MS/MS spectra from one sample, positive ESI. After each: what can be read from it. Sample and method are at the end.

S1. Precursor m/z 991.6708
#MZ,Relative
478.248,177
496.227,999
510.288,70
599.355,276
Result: Ion formula C48H101N2O14P2+; adduct and structure open. A better scan would help confirm this. RT = 461 s

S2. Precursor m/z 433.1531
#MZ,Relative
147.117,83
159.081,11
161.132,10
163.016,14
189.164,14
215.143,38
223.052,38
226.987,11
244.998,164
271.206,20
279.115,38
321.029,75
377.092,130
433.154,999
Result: Tentative formulas, best first: C19H31O7P2+ (score 0.43, explains 95%); C24H27NaO4P+ (score 0.13, explains 100%). Precursor loses C4H8 to 377.092. Small ions: 161.132 C12H17+, 147.117 C11H15+. RT = 457 s

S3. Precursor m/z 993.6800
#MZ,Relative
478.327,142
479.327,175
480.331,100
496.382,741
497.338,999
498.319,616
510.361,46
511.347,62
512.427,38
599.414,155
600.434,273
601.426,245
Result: Ion formula probably C48H101N2O14P2+. What was isolated is the M+2 isotope of that ion. RT = 454 s

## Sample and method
Species: Homo sapiens
MS platform: LTQ Velos ETD
Clinical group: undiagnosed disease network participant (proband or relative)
Method: LC-MS/MS lipidomics, positive mode
Material: blood plasma
Project: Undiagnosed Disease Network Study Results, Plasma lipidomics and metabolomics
